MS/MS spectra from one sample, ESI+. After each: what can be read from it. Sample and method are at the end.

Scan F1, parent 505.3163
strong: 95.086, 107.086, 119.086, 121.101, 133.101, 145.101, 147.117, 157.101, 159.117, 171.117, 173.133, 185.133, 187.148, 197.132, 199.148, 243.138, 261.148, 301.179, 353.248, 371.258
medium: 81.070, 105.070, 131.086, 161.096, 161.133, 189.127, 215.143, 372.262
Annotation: Likely formula C29H44O7 ([M+H]+, ion C29H45O7+). Estimated probability 0.71. It comes off at 3.5 min.
Peak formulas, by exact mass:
81.070: C6H9+
95.086: C7H11+
105.070: C8H9+
107.086: C8H11+
119.086: C9H11+
131.086: C10H11+
145.101: C11H13+
147.117: C11H15+
157.101: C12H13+
159.117: C12H15+
161.096: C11H13O+
161.133: C12H17+
171.117: C13H15+
173.133: C13H17+
185.133: C14H17+
187.148: C14H19+
189.127: C13H17O+
197.132: C15H17+
199.148: C15H19+
215.143: C15H19O+
243.138: C16H19O2+
261.148: C16H21O3+
301.179: C19H25O3+
353.248: C24H33O2+ (loss of C5H12O5)
371.258: C24H35O3+ (loss of C5H10O4)
Chance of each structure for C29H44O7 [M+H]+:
COC(=O)CCC(C)C1CCC2C3C(OC(C)=O)CC4CC(OC(C)=O)CCC4(C)C3CC(=O)C12C, p=5%
COC(=O)CCC(C)C1CCC2C3C(OC(C)=O)CC4C(OC(C)=O)C(=O)CCC4(C)C3CCC12C, p=4%
COC(=O)CCC(C)C1CCC2C3CCC4CC(OC(C)=O)CCC4(C)C3C(=O)C(OC(C)=O)C12C, p=4%
not listed, p=87%

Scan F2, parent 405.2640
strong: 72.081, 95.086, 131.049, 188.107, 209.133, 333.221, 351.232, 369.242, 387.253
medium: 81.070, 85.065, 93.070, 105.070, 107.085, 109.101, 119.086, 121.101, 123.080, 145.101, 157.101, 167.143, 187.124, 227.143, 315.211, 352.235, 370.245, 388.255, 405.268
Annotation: Likely formula C24H36O5 ([M+H]+, ion C24H37O5+). This scan alone may not settle the call. Estimated probability 0.78. It comes off at 3.4 min.
Peak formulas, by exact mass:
81.070: C6H9+
85.065: C5H9O+
93.070: C7H9+
95.086: C7H11+
105.070: C8H9+
107.085: C8H11+
109.101: C8H13+
119.086: C9H11+
123.080: C8H11O+
131.049: C9H7O+
145.101: C11H13+
157.101: C12H13+
167.143: C11H19O+
209.133: C16H17+ (loss of C8H20O5)
227.143: C16H19O+ (loss of C8H18O4)
315.211: C24H27+ (loss of H10O5)
333.221: C24H29O+ (loss of H8O4)
351.232: C24H31O2+ (loss of 3 H2O)
369.242: C24H33O3+ (loss of 2 H2O)
387.253: C24H35O4+ (loss of H2O)
405.268: precursor
Chance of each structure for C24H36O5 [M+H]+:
6,7-diketolithocholic acid, CC(CCC(=O)O)C1CCC2C3C(=O)C(=O)C4CC(O)CCC4(C)C3CCC12C, p=7%
3alpha-Hydroxy-1,7-dioxo-5beta-cholan-24-oic Acid, CC(CCC(=O)O)C1CCC2C3C(=O)CC4CC(O)CC(=O)C4(C)C3CCC12C, p=5%
2beta,3beta-Dihydroxy-6-oxo-5alpha-chol-7-en-24-oic acid, CC(CCC(=O)O)C1CCC2C3=CC(=O)C4CC(O)C(O)CC4(C)C3CCC21C, p=4%
not listed, p=84%

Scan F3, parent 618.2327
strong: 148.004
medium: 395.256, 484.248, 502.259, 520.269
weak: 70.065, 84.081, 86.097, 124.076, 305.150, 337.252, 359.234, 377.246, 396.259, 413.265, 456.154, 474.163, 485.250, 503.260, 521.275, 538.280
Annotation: [M+Na]+ of C26H45NO10S2; a weak lead is 3-Sulfocholyltaurine, CC(CCC(=O)NCCS(=O)(=O)O)C1CCC2C3C(O)CC4CC(OS(=O)(=O)O)CCC4(C)C3CC(O)C12C or something close to it. Class: Steroids and steroid derivatives. Estimated probability 0.51. It comes off at 3.4 min.
Peak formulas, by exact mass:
124.076: C7H10NO+
474.163: C21H32NO7S2+ (loss of C5H13NaO3)
520.269: C26H43NNaO6S+ (loss of H2O4S)
538.280: C26H45NNaO7S+ (loss of SO3)
Chance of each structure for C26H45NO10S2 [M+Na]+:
3-Sulfocholyltaurine, CC(CCC(=O)NCCS(=O)(=O)O)C1CCC2C3C(O)CC4CC(OS(=O)(=O)O)CCC4(C)C3CC(O)C12C, p=14%
CC(CCC(=O)NCCS(=O)(=O)O)C1CCC2C3C(OS(=O)(=O)O)CC4CC(O)CCC4(C)C3CC(O)C12C, p=9%
CC(CCC(=O)NCCS(=O)(=O)O)C1CCC2C3C(OS(=O)(=O)O)C(O)C4CC(O)CCC4(C)C3CCC12C, p=7%
not listed, p=70%

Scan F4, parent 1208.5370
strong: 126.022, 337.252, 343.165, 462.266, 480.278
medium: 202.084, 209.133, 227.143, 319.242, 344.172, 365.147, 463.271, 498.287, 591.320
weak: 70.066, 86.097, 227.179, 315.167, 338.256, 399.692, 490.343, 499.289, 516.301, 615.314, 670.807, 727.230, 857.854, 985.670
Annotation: Small ions: 86.097 C5H12N+, 70.066 C4H8N+. Formula: undetermined. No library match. It comes off at 3.2 min.

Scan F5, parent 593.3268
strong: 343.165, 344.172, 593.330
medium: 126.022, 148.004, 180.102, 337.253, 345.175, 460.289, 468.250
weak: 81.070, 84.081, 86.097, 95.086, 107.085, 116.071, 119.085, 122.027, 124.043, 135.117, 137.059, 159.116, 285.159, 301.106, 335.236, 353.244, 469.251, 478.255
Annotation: Small ions: 107.085 C8H11+, 95.086 C7H11+, 86.097 C5H12N+, 84.081 C5H10N+, 81.070 C6H9+. Formula: undetermined. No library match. It comes off at 3.5 min.

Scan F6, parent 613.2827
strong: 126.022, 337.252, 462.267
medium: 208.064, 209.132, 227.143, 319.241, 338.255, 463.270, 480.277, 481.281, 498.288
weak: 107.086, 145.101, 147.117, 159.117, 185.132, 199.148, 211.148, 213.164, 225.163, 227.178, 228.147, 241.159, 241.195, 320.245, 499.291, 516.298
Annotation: [M+NH4]+ of C26H45NO10S2; a weak lead is 3-Sulfocholyltaurine, CC(CCC(=O)NCCS(=O)(=O)O)C1CCC2C3C(O)CC4CC(OS(=O)(=O)O)CCC4(C)C3CC(O)C12C or something close to it. Estimated probability 0.52. It comes off at 3.4 min.
Peak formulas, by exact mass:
126.022: C2H8NO3S+
159.117: C12H15+
199.148: C15H19+
208.064: C7H14NO4S+
213.164: C16H21+
227.143: C16H19O+
227.178: C17H23+
462.267: C22H40NO9+ (loss of C4H9NOS2)
516.298: C26H46NO7S+ (loss of H3NO3S)
Chance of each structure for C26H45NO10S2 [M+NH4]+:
3-Sulfocholyltaurine, CC(CCC(=O)NCCS(=O)(=O)O)C1CCC2C3C(O)CC4CC(OS(=O)(=O)O)CCC4(C)C3CC(O)C12C, p=28%
CC(CCC(=O)NCCS(=O)(=O)O)C1CCC2C3C(OS(=O)(=O)O)CC4CC(O)CCC4(C)C3CC(O)C12C, p=14%
CC(CCC(=O)NCCS(=O)(=O)O)C1CCC2C3C(O)CC4CC(O)CCC4(C)C3CC(OS(=O)(=O)O)C12C (in silico), p=3%
not listed, p=55%

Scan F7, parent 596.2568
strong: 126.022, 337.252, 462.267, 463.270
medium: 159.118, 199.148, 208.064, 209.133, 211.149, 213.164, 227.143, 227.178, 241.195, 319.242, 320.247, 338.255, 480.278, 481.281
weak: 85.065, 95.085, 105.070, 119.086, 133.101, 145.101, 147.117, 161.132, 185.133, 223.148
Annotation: [M+H]+ of C26H45NO10S2; a weak lead is 3-Sulfocholyltaurine, CC(CCC(=O)NCCS(=O)(=O)O)C1CCC2C3C(O)CC4CC(OS(=O)(=O)O)CCC4(C)C3CC(O)C12C or something close to it. Estimated probability 0.52. It comes off at 3.4 min.
Peak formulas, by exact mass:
85.065: C5H9O+
95.085: C7H11+
105.070: C8H9+
119.086: C9H11+
126.022: C2H8NO3S+
145.101: C11H13+
147.117: C11H15+
159.118: C12H15+
161.132: C12H17+
185.133: C14H17+
199.148: C15H19+
208.064: C7H14NO4S+
209.133: C16H17+
211.149: C16H19+
213.164: C16H21+
223.148: C17H19+
227.143: C16H19O+
227.178: C17H23+
241.195: C18H25+
319.242: C24H31+
337.252: C24H33O+
462.267: C22H40NO9+ (loss of C4H6OS2)
480.278: C22H42NO10+ (loss of C4H4S2)
Chance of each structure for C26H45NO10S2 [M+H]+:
3-Sulfocholyltaurine, CC(CCC(=O)NCCS(=O)(=O)O)C1CCC2C3C(O)CC4CC(OS(=O)(=O)O)CCC4(C)C3CC(O)C12C, p=40%
CC(CCC(=O)NCCS(=O)(=O)O)C1CCC2C3C(OS(=O)(=O)O)CC4CC(O)CCC4(C)C3CC(O)C12C, p=13%
CC(CCC(=O)NCCS(=O)(=O)O)C1CCC2C3C(OS(=O)(=O)O)C(O)C4CC(O)CCC4(C)C3CCC12C, p=6%
not listed, p=41%

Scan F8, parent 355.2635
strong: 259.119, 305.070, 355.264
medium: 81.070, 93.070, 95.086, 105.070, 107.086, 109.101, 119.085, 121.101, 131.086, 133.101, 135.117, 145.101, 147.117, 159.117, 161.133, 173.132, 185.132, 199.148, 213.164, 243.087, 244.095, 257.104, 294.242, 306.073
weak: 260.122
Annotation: Tentative composition C24H35O2+. Estimated probability 0.76. It comes off at 3.5 min.
Peak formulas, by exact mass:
81.070: C6H9+
93.070: C7H9+
95.086: C7H11+
105.070: C8H9+
107.086: C8H11+
109.101: C8H13+
119.085: C9H11+
131.086: C10H11+
135.117: C10H15+
145.101: C11H13+
147.117: C11H15+
159.117: C12H15+ (loss of C12H20O2)
161.133: C12H17+ (loss of C12H18O2)
173.132: C13H17+ (loss of C11H18O2)
185.132: C14H17+ (loss of C10H18O2)
199.148: C15H19+ (loss of C9H16O2)
213.164: C16H21+ (loss of C8H14O2)
355.264: precursor

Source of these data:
Organism or sample type: Mus musculus
Mass spectrometer: Q Exactive
Preparation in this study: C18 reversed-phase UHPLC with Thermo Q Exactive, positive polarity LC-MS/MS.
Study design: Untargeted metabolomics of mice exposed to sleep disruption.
Strain: C57BL/6N
Treatment: sleep disruption (group not specified)
Method: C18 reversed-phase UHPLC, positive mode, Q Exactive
Data set: ONR MouseStudy
Accession: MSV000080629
